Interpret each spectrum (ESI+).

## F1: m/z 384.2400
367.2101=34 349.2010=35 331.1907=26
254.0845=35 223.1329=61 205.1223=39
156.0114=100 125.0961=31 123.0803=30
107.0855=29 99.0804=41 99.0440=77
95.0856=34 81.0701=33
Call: Ion C20H34NO6+, likely [M+NH4]+ of C20H30O6; structure open. Elutes at 192 s.
Peak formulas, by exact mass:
367.2101 C20H31O6+
349.2010 C20H29O5+
331.1907 C20H27O4+
223.1329 C13H19O3+
205.1223 C13H17O2+
125.0961 C8H13O+
123.0803 C8H11O+
107.0855 C8H11+
99.0804 C6H11O+
99.0440 C5H7O2+
95.0856 C7H11+
81.0701 C6H9+

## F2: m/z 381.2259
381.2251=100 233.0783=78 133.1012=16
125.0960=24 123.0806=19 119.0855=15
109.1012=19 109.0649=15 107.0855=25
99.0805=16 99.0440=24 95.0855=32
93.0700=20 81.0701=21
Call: The ion is C21H33O6+. A better scan would help confirm this. Elutes at 194 s.
Peak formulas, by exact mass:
381.2251 precursor
133.1012 C10H13+
125.0960 C8H13O+
123.0806 C8H11O+
119.0855 C9H11+
109.1012 C8H13+
109.0649 C7H9O+
107.0855 C8H11+
99.0805 C6H11O+
99.0440 C5H7O2+
95.0855 C7H11+
93.0700 C7H9+
81.0701 C6H9+

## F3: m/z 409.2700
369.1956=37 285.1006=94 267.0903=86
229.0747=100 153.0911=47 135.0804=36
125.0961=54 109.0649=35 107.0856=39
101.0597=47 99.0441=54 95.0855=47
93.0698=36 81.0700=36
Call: By mass alone: 107.0856 C8H11+, 95.0855 C7H11+, 93.0698 C7H9+, 81.0700 C6H9+. Elutes at 189 s.

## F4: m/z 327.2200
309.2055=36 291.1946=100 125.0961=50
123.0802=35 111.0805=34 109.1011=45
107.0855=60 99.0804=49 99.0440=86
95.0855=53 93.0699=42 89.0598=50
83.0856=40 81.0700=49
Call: By mass alone: 109.1011 C8H13+, 107.0855 C8H11+, 95.0855 C7H11+, 93.0699 C7H9+, 89.0598 C4H9O2+, 83.0856 C6H11+, 81.0700 C6H9+. Elutes at 196 s.

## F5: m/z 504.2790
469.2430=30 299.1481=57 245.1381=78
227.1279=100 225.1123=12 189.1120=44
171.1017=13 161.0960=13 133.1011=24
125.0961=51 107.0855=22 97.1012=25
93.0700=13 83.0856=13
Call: Candidate ion formulas, none certain: C24H42NO10+ (score 0.56, explains 97%). If right, neutral C24H38O10, [M+NH4]+. If C24H42NO10+: main product ions: 469.2430 C24H37O9+, 299.1481 C15H23O6+, 245.1381 C12H21O5+, 227.1279 C12H19O4+, 225.1123 C12H17O4+, 189.1120 C9H17O4+, 171.1017 C9H15O3+, 161.0960 C11H13O+, 133.1011 C10H13+, 125.0961 C8H13O+, 107.0855 C8H11+, 97.1012 C7H13+, 93.0700 C7H9+, 83.0856 C6H11+. Mass differences fit H2O + NH3 to 469.2430. Elutes at 191 s.

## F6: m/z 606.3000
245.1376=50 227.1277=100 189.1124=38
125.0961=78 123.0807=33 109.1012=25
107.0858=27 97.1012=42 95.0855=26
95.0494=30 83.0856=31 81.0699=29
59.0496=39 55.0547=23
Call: By mass alone: 123.0807 C8H11O+, 109.1012 C8H13+, 107.0858 C8H11+, 97.1012 C7H13+, 95.0855 C7H11+, 95.0494 C6H7O+, 83.0856 C6H11+, 81.0699 C6H9+, 59.0496 C3H7O+, 55.0547 C4H7+. Elutes at 194 s.

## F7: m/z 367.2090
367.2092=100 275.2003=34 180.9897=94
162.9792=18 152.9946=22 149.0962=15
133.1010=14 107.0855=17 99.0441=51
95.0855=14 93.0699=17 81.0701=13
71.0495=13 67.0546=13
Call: Ion formula probably C20H31O6+. A better scan would help confirm this. Elutes at 194 s.
Peak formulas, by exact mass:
367.2092 precursor
275.2003 C18H27O2+
149.0962 C10H13O+
133.1010 C10H13+
107.0855 C8H11+
99.0441 C5H7O2+
95.0855 C7H11+
93.0699 C7H9+
81.0701 C6H9+
71.0495 C4H7O+
67.0546 C5H7+

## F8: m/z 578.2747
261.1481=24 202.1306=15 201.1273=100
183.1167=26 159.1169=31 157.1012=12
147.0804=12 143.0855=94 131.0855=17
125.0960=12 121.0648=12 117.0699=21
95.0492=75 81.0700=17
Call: By mass alone: 159.1169 C12H15+, 157.1012 C12H13+, 143.0855 C11H11+, 131.0855 C10H11+, 117.0699 C9H9+, 81.0700 C6H9+. Elutes at 193 s.

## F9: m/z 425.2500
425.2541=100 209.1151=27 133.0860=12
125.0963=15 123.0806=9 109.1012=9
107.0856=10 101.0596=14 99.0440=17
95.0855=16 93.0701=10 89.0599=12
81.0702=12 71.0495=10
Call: Candidate ion formulas, none certain: C21H38NaO7+ (score 0.14, explains 100%). By mass alone: 123.0806 C8H11O+, 109.1012 C8H13+, 107.0856 C8H11+, 95.0855 C7H11+, 93.0701 C7H9+, 89.0599 C4H9O2+, 81.0702 C6H9+, 71.0495 C4H7O+. Elutes at 194 s.

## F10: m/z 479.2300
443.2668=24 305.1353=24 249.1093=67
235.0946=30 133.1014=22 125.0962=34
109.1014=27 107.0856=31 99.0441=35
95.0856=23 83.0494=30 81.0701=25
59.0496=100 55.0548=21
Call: By mass alone: 133.1014 C10H13+, 109.1014 C8H13+, 107.0856 C8H11+, 95.0856 C7H11+, 83.0494 C5H7O+, 81.0701 C6H9+, 59.0496 C3H7O+, 55.0548 C4H7+. Elutes at 191 s.

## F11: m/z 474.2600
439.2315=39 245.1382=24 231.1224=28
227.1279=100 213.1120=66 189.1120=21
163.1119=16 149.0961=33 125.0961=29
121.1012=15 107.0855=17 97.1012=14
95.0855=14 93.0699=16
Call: By mass alone: 121.1012 C9H13+, 107.0855 C8H11+, 97.1012 C7H13+, 95.0855 C7H11+, 93.0699 C7H9+. Elutes at 192 s.

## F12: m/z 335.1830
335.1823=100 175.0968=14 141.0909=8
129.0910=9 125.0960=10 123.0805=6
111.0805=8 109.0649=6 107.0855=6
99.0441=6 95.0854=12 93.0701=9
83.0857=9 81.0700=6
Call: Ion C17H28NaO5+, likely [M+Na]+ of C17H28O5; structure open. Elutes at 192 s.
Peak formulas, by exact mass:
335.1823 precursor
175.0968 C8H15O4+
141.0909 C8H13O2+
129.0910 C7H13O2+
125.0960 C8H13O+
123.0805 C8H11O+
111.0805 C7H11O+
109.0649 C7H9O+
107.0855 C8H11+
99.0441 C5H7O2+
95.0854 C7H11+
93.0701 C7H9+
83.0857 C6H11+
81.0700 C6H9+

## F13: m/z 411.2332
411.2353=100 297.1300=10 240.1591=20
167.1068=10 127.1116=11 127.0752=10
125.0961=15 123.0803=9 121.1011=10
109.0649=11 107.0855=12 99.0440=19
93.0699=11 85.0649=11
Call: Candidate ion formulas, none certain: C17H35N2O9+ (score 0.25, explains 93%). By mass alone: 121.1011 C9H13+, 107.0855 C8H11+, 93.0699 C7H9+. Elutes at 191 s.

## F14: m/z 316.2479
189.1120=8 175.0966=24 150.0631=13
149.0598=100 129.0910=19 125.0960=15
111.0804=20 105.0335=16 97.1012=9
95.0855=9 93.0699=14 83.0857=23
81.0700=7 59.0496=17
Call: The ion is C17H34NO4+. A better scan would help confirm this. Elutes at 190 s.
Peak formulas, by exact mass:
189.1120 C9H17O4+
175.0966 C8H15O4+
149.0598 C9H9O2+
129.0910 C7H13O2+
125.0960 C8H13O+
111.0804 C7H11O+
105.0335 C7H5O+
97.1012 C7H13+
95.0855 C7H11+
93.0699 C7H9+
83.0857 C6H11+
81.0700 C6H9+
59.0496 C3H7O+

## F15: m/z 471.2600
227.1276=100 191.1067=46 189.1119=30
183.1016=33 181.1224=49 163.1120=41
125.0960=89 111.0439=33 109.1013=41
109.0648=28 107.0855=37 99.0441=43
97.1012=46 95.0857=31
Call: Ion formula probably C24H39O9+. Elutes at 190 s.
Peak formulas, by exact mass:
227.1276 C12H19O4+
191.1067 C12H15O2+
189.1119 C9H17O4+
183.1016 C10H15O3+
181.1224 C11H17O2+
163.1120 C11H15O+
125.0960 C8H13O+
111.0439 C6H7O2+
109.1013 C8H13+
109.0648 C7H9O+
107.0855 C8H11+
99.0441 C5H7O2+
97.1012 C7H13+
95.0857 C7H11+

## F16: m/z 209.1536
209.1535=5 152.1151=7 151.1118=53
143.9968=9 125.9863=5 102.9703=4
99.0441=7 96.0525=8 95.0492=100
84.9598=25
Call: Ion C13H21O2+, likely [M+H]+ of C13H20O2; structure open. Elutes at 196 s.
Peak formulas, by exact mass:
209.1535 precursor
151.1118 C10H15O+
99.0441 C5H7O2+
95.0492 C6H7O+

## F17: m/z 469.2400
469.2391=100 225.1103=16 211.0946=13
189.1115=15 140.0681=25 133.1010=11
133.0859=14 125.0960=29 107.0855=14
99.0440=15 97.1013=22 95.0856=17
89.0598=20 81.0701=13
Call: Ion formula probably C22H38NaO9+. Elutes at 192 s.
Peak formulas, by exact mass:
469.2391 precursor
225.1103 C10H18NaO4+
211.0946 C9H16NaO4+
189.1115 C9H17O4+
133.1010 C10H13+
133.0859 C6H13O3+
125.0960 C8H13O+
107.0855 C8H11+
99.0440 C5H7O2+
97.1013 C7H13+
95.0856 C7H11+
89.0598 C4H9O2+
81.0701 C6H9+

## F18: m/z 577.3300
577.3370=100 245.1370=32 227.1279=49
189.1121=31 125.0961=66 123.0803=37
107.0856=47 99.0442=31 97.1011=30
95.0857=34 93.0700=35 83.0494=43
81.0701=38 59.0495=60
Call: Candidate ion formulas, none certain: C39H45O4+ (score 0.33, explains 95%). By mass alone: 107.0856 C8H11+, 97.1011 C7H13+, 95.0857 C7H11+, 93.0700 C7H9+, 83.0494 C5H7O+, 81.0701 C6H9+, 59.0495 C3H7O+. Elutes at 189 s.

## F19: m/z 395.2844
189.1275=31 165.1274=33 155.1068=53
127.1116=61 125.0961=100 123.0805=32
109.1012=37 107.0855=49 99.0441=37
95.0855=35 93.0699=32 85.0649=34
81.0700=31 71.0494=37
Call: By mass alone: 109.1012 C8H13+, 107.0855 C8H11+, 95.0855 C7H11+, 93.0699 C7H9+, 81.0700 C6H9+, 71.0494 C4H7O+. Elutes at 193 s.

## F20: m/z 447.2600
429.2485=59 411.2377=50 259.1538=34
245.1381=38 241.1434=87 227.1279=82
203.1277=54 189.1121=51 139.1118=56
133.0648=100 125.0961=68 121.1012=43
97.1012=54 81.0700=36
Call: Ion formula probably C22H39O9+. Elutes at 195 s.
Peak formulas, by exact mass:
429.2485 C22H37O8+
411.2377 C22H35O7+
259.1538 C13H23O5+
245.1381 C12H21O5+
241.1434 C13H21O4+
227.1279 C12H19O4+
203.1277 C10H19O4+
189.1121 C9H17O4+
139.1118 C9H15O+
133.0648 C9H9O+
125.0961 C8H13O+
121.1012 C9H13+
97.1012 C7H13+
81.0700 C6H9+

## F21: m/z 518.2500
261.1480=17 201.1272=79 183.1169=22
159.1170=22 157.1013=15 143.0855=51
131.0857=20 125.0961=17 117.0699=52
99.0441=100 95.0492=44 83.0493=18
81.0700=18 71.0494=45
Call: Candidate ion formulas, none certain: C24H41NO9P+ (score 0.31, explains 100%). By mass alone: 159.1170 C12H15+, 157.1013 C12H13+, 143.0855 C11H11+, 131.0857 C10H11+, 117.0699 C9H9+, 81.0700 C6H9+, 71.0494 C4H7O+. Elutes at 194 s.

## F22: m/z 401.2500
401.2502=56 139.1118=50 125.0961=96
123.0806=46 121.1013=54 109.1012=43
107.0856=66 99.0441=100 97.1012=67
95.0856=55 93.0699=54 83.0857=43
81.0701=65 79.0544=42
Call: Candidate ion formulas, none certain: C25H37O2S+ (score 0.08, explains 96%). By mass alone: 121.1013 C9H13+, 109.1012 C8H13+, 107.0856 C8H11+, 97.1012 C7H13+, 95.0856 C7H11+, 93.0699 C7H9+, 83.0857 C6H11+, 81.0701 C6H9+, 79.0544 C6H7+. Elutes at 189 s.

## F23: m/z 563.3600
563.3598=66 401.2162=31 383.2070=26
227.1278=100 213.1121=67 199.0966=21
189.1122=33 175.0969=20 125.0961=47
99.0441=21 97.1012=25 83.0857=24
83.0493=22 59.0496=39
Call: Candidate ion formulas, none certain: C32H51O8+ (score 0.23, explains 100%). By mass alone: 97.1012 C7H13+, 83.0857 C6H11+, 59.0496 C3H7O+. Elutes at 193 s.

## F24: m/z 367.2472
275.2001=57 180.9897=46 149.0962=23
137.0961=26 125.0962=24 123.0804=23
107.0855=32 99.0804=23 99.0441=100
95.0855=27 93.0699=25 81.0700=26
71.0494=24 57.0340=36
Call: Ion C21H35O5+, likely [M+H]+ of C21H34O5; structure open. A better scan would help confirm this. Elutes at 196 s.
Peak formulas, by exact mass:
275.2001 C18H27O2+
149.0962 C10H13O+
137.0961 C9H13O+
125.0962 C8H13O+
123.0804 C8H11O+
107.0855 C8H11+
99.0804 C6H11O+
99.0441 C5H7O2+
95.0855 C7H11+
93.0699 C7H9+
81.0700 C6H9+
71.0494 C4H7O+
57.0340 C3H5O+

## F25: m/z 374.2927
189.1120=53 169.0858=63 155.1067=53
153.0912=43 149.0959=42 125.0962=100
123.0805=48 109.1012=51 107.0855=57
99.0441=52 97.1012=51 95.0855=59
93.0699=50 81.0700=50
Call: By mass alone: 109.1012 C8H13+, 107.0855 C8H11+, 97.1012 C7H13+, 95.0855 C7H11+, 93.0699 C7H9+, 81.0700 C6H9+. Elutes at 190 s.

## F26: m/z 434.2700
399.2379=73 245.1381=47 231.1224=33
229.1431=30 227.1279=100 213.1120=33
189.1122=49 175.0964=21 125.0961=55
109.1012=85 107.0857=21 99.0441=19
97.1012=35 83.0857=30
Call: By mass alone: 109.1012 C8H13+, 107.0857 C8H11+, 97.1012 C7H13+, 83.0857 C6H11+. Elutes at 191 s.

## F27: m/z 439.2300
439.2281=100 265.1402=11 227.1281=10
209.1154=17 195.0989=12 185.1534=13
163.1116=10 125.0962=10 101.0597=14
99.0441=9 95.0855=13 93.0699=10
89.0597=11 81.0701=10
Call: Ion C21H36NaO8+, likely [M+Na]+ of C21H36O8; structure open. A better scan would help confirm this. Elutes at 190 s.
Peak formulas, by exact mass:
439.2281 precursor
265.1402 C13H22NaO4+
227.1281 C12H19O4+
209.1154 C10H18NaO3+
195.0989 C9H16NaO3+
185.1534 C11H21O2+
163.1116 C11H15O+
125.0962 C8H13O+
101.0597 C5H9O2+
99.0441 C5H7O2+
95.0855 C7H11+
93.0699 C7H9+
89.0597 C4H9O2+
81.0701 C6H9+

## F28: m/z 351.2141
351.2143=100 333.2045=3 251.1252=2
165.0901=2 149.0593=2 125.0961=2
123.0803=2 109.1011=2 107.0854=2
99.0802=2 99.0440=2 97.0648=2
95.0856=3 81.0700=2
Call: Ion formula probably C20H31O5+. A better scan would help confirm this. Elutes at 192 s.
Peak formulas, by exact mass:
351.2143 precursor
333.2045 C20H29O4+
165.0901 C10H13O2+
149.0593 C9H9O2+
125.0961 C8H13O+
123.0803 C8H11O+
109.1011 C8H13+
107.0854 C8H11+
99.0802 C6H11O+
99.0440 C5H7O2+
97.0648 C6H9O+
95.0856 C7H11+
81.0700 C6H9+

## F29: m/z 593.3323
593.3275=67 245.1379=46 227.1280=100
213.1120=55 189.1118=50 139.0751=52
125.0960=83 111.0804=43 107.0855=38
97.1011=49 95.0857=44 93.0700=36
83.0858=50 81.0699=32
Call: Ion formula probably C30H50NaO10+. Another ion of the same compound would help confirm this. Elutes at 191 s.
Peak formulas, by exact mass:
593.3275 precursor
245.1379 C12H21O5+
227.1280 C12H19O4+
213.1120 C11H17O4+
189.1118 C9H17O4+
139.0751 C8H11O2+
125.0960 C8H13O+
111.0804 C7H11O+
107.0855 C8H11+
97.1011 C7H13+
95.0857 C7H11+
93.0700 C7H9+
83.0858 C6H11+
81.0699 C6H9+

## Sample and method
Organism: Homo sapiens
Mass spectrometer: Q Exactive
Study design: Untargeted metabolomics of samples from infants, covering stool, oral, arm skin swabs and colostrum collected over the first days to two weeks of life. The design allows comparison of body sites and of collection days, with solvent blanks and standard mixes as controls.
Run details: method: C18 reverse phase, positive ESI, Q Exactive; extract: ethanol-water (9:1); material: oral cavity swab; time: day 4
Accession: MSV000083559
